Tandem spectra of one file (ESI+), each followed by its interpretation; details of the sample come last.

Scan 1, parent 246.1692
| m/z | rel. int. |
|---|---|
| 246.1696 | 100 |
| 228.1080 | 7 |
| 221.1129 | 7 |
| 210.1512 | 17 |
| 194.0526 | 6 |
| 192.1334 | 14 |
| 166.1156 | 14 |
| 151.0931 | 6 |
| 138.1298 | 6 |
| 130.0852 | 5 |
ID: Tentative composition C12H24NO4+. RT 130 s.

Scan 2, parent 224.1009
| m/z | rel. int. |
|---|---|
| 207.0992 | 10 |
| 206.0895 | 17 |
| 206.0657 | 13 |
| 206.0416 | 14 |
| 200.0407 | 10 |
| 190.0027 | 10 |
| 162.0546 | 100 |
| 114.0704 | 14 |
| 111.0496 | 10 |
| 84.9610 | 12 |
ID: Mass differences fit H2O to 206.0895. RT 50 s.

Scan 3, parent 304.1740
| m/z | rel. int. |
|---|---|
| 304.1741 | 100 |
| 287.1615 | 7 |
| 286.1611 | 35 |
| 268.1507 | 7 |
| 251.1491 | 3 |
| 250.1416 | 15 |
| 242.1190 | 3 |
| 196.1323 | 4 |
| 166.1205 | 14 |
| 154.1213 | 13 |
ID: Mass differences fit 3 H2O to 250.1416. Candidate ion formulas, none certain: C12H27NNaO6+ (score 0.09, explains 73%). RT 135 s.

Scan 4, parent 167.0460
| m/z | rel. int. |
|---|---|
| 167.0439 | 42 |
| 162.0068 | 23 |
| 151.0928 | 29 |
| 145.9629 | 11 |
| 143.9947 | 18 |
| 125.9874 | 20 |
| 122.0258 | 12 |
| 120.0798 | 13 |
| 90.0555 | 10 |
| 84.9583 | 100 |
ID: Tentative composition C7H7N2O3+. This scan alone may not settle the call. Some main peaks are unassigned, so the spectrum may be mixed. RT 104 s.

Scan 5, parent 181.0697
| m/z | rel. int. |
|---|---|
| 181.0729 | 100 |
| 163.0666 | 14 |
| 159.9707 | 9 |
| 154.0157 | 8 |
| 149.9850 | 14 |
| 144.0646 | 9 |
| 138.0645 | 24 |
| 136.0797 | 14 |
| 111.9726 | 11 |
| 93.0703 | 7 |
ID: Mass differences fit HNCO to 138.0645. Small ions: 144.0646 C6H10NO3+, 93.0703 C7H9+. RT 110 s.

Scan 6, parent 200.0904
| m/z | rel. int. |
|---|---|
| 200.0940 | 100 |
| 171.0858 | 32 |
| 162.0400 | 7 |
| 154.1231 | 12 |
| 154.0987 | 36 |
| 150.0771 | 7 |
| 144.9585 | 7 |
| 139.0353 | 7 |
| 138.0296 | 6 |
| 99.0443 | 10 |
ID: Small ions: 99.0443 C5H7O2+. RT 35 s.

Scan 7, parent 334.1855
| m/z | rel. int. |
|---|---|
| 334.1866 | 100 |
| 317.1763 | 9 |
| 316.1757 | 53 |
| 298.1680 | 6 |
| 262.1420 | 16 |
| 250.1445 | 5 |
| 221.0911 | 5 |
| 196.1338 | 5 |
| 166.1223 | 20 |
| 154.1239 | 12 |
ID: Mass differences fit H2O to 316.1757. Candidate ion formulas, none certain: C15H28NO7+ (score 0.91, explains 39%). If right, neutral C15H27NO7, [M+H]+. Under C15H28NO7+: peaks explained: 316.1757 C15H26NO6+, 262.1420 C15H20NO3+, 250.1445 C14H20NO3+, 196.1338 C11H18NO2+, 166.1223 C10H16NO+. RT 128 s.

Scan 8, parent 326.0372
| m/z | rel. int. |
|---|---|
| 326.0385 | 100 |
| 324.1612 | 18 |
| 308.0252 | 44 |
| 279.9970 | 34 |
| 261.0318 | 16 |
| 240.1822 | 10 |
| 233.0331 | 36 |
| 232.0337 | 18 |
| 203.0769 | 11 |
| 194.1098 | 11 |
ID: Likely Urothion, CSc1c(C(O)CO)sc2nc3nc(N)[nH]c(=O)c3nc12 (C11H11N5O3S2, [M+H]+). RT 135 s.

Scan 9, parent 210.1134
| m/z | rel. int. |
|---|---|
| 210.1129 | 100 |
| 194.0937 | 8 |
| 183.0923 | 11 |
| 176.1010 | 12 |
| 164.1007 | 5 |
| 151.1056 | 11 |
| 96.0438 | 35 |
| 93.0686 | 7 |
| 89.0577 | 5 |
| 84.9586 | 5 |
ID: Tentative composition C11H16NO3+. This scan alone may not settle the call. RT 137 s.

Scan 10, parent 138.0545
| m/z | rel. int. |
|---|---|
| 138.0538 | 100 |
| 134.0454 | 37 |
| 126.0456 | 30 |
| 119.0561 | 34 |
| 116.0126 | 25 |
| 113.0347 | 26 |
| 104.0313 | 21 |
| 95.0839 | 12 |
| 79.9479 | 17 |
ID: Tentative composition C7H8NO2+. RT 67 s.

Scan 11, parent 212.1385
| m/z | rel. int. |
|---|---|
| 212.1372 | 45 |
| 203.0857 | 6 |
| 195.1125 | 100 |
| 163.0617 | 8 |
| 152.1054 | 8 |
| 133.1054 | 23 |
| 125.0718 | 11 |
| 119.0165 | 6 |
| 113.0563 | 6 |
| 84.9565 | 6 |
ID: Composition C10H18N3O2+; not identified further. This scan alone may not settle the call. RT 34 s.
Peak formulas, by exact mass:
m/z 212.1372 C10H18N3O2+ precursor
m/z 195.1125 C10H15N2O2+
Chance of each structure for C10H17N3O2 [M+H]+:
NCCCC1NC(=O)C2CCCN2C1=O (0.25)
not listed (0.75)

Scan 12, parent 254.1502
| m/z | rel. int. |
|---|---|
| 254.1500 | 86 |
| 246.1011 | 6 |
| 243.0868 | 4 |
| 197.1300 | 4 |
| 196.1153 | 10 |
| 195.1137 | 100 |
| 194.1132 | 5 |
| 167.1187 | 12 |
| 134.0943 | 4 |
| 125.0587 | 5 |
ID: Composition C12H20N3O3+; not identified further. This scan alone may not settle the call. RT 122 s.

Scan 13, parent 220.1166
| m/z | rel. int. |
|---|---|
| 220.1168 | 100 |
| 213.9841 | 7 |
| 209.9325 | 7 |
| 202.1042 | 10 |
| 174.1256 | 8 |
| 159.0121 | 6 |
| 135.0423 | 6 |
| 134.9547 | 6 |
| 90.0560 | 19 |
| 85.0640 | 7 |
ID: Composition C9H18NO5+; not identified further. This scan alone may not settle the call. RT 92 s.

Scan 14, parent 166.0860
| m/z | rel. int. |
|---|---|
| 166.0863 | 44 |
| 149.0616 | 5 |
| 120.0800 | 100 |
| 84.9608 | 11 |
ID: Likely Phenylalanine, NC(Cc1ccccc1)C(=O)O (C9H11NO2, [M+H]+). This scan alone may not settle the call. RT 51 s.
Peak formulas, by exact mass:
m/z 166.0863 C9H12NO2+ precursor
m/z 120.0800 C8H10N+ phenylalanine immonium
Chance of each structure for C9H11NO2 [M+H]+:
Phenylalanine, NC(Cc1ccccc1)C(=O)O (0.76)
not listed (0.24)

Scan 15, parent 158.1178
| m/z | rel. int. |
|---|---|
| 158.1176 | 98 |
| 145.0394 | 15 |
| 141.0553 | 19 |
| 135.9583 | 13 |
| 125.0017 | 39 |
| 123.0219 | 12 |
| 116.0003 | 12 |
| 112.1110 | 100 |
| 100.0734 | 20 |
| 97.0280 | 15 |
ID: Composition C8H16NO2+; not identified further. RT 71 s.

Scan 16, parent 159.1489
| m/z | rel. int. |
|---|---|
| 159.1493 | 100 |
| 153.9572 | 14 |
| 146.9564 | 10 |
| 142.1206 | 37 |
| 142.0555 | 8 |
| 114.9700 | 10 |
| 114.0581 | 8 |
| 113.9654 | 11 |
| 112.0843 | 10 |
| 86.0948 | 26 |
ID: Likely formula C8H18N2O ([M+H]+, ion C8H19N2O+). RT 34 s.

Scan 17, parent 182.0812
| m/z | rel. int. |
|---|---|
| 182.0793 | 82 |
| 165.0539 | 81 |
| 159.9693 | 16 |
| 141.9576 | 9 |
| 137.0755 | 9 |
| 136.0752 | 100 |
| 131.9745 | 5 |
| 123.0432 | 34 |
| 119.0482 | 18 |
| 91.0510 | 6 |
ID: C9H11NO3, seen as [M+H]+; assigned to Tyrosine, NC(Cc1ccc(O)cc1)C(=O)O. Likely class: Carboxylic acids and derivatives. This scan alone may not settle the call. RT 32 s.
Peak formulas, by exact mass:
m/z 182.0793 C9H12NO3+ precursor
m/z 165.0539 C9H9O3+
m/z 136.0752 C8H10NO+ tyrosine immonium
m/z 123.0432 C7H7O2+
m/z 119.0482 C8H7O+
Chance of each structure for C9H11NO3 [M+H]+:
Tyrosine, NC(Cc1ccc(O)cc1)C(=O)O (0.91)
not listed (0.09)

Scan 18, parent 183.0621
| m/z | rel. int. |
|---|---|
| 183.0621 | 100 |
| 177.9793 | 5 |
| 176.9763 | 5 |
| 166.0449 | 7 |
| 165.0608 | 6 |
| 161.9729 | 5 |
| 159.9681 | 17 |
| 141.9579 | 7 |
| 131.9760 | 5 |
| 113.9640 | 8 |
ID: Reads as inorganic or metal-containing ion. This scan alone may not settle the call. RT 37 s.

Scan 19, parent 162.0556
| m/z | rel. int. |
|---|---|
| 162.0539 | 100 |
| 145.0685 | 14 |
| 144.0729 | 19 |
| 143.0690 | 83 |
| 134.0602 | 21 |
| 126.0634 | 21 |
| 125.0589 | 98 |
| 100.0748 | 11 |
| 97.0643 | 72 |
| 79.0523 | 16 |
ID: Composition C9H8NO2+; not identified further. This scan alone may not settle the call. Some main peaks are unassigned, so the spectrum may be mixed. RT 45 s.

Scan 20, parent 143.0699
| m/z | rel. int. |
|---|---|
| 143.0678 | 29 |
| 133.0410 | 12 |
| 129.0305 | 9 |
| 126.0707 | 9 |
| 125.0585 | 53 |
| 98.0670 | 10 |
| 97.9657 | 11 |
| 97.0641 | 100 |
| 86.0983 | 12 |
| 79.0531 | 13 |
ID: Mass differences fit H2O to 125.0585, CH2O2 to 97.0641, CH2O2 + H2O to 79.0531. RT 36 s.

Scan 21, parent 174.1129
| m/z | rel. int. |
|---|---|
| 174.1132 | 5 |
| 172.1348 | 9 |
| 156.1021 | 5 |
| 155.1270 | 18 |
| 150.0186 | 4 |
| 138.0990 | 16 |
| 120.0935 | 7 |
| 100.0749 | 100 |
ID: Likely formula C8H15NO3 ([M+H]+, ion C8H16NO3+). This scan alone may not settle the call. RT 120 s.
Peak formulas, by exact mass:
m/z 174.1132 C8H16NO3+ precursor
m/z 156.1021 C8H14NO2+
m/z 100.0749 C5H10NO+

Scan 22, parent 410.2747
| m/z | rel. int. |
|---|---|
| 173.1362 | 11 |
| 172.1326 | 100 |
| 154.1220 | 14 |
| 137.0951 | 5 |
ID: Candidate ion formulas, none certain: C19H40NO8+ (score 0.55, explains 78%); C23H40NO3S+ (score 0.08, explains 93%). Under C19H40NO8+: fragment formulas: 172.1326 C9H18NO2+, 154.1220 C9H16NO+, 137.0951 C9H13O+. RT 129 s.

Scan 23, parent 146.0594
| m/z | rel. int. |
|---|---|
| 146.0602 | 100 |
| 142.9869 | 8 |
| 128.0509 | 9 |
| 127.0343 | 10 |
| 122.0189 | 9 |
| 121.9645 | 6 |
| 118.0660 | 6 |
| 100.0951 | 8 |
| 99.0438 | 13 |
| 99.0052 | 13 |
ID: Composition C9H8NO+; not identified further. This scan alone may not settle the call. RT 79 s.

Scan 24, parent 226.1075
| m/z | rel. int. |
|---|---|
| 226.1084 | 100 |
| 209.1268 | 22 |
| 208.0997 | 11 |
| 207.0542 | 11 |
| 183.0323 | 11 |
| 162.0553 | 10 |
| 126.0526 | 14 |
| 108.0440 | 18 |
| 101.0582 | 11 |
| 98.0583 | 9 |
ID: Tentative composition C11H16NO4+. This scan alone may not settle the call. RT 41 s.

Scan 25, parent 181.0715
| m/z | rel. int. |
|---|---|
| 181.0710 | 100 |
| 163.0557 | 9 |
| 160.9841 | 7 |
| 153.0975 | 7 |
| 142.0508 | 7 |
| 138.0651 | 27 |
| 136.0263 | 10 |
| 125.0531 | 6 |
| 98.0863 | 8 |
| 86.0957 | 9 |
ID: [M+H]+ of C7H8N4O2; a weak lead is Theobromine, Cn1cnc2c1c(=O)[nH]c(=O)n2C or something close to it. RT 111 s.

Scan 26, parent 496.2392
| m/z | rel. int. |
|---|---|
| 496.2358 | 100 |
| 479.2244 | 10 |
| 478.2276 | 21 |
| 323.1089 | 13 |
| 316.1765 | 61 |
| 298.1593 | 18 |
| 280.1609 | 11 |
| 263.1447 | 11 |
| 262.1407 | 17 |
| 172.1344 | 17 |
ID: Tentative composition C21H38NO12+. RT 133 s.

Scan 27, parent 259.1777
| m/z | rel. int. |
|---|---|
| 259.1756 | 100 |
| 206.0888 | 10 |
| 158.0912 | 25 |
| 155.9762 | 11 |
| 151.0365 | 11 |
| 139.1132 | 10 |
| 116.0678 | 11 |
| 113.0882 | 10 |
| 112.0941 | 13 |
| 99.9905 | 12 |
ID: Tentative composition C11H23N4O3+. This scan alone may not settle the call. RT 120 s.

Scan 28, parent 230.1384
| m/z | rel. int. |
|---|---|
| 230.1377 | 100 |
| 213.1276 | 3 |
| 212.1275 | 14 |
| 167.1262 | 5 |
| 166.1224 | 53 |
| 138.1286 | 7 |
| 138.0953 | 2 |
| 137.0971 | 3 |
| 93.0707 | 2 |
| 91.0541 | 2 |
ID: Likely formula C11H19NO4 ([M+H]+, ion C11H20NO4+). This scan alone may not settle the call. RT 137 s.
Peak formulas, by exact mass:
m/z 230.1377 C11H20NO4+ precursor
m/z 212.1275 C11H18NO3+
m/z 166.1224 C10H16NO+
m/z 93.0707 C7H9+

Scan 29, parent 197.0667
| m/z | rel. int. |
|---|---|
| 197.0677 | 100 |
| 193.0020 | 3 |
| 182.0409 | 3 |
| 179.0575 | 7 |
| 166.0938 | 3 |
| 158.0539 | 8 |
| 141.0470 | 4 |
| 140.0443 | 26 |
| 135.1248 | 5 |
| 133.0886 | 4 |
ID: [M+H]+ of C7H8N4O3; best candidate, uncertain: 1,7-dimethyluric acid, Cn1c(=O)[nH]c2[nH]c(=O)n(C)c2c1=O. RT 121 s.

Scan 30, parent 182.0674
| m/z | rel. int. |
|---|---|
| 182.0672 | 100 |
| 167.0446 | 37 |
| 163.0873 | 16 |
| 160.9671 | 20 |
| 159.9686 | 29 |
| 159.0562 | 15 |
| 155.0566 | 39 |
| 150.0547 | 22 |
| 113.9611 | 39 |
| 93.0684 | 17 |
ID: Tentative composition C6H8N5O2+. The call may need more than this one scan. RT 47 s.

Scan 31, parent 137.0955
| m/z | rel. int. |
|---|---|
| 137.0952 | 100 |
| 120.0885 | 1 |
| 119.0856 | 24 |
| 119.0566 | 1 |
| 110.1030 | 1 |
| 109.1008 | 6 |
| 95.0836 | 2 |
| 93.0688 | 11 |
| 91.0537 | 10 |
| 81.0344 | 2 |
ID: Likely formula C9H12O ([M+H]+, ion C9H13O+). This scan alone may not settle the call. RT 123 s.
Peak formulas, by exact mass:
m/z 137.0952 C9H13O+ precursor
m/z 119.0856 C9H11+
m/z 109.1008 C8H13+
m/z 93.0688 C7H9+
m/z 91.0537 C7H7+

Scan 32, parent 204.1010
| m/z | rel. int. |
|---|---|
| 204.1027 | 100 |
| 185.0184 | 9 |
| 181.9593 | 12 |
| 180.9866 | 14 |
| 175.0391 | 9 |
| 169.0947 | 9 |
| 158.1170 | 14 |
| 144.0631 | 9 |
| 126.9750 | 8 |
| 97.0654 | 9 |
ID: Composition C12H14NO2+; not identified further. This scan alone may not settle the call. RT 47 s.

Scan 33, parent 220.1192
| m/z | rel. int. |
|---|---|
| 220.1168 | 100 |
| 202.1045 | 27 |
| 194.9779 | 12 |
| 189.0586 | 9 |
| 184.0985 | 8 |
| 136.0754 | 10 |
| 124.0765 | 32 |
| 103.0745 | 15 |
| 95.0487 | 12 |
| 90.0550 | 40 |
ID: Likely formula C9H17NO5 ([M+H]+, ion C9H18NO5+). RT 89 s.
Peak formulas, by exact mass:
m/z 220.1168 C9H18NO5+ precursor
m/z 136.0754 C8H10NO+
m/z 124.0765 C7H10NO+
m/z 103.0745 C5H11O2+
m/z 95.0487 C6H7O+
m/z 90.0550 C3H8NO2+
Chance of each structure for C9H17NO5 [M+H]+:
pantothenic acid, CC(C)(CO)C(O)C(=O)NCCC(=O)O (0.43)
not listed (0.57)

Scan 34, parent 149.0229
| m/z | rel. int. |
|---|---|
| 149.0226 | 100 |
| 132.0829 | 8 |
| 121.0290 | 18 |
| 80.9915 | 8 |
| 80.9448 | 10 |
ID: Composition C8H5O3+; not identified further. RT 136 s.

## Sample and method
Source: Homo sapiens
MS platform: maXis
Study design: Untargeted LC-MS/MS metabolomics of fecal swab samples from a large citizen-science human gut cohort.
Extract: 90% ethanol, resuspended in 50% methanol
Material: feces
Data set: AmericanGut3K dataset
Keywords: Fecal
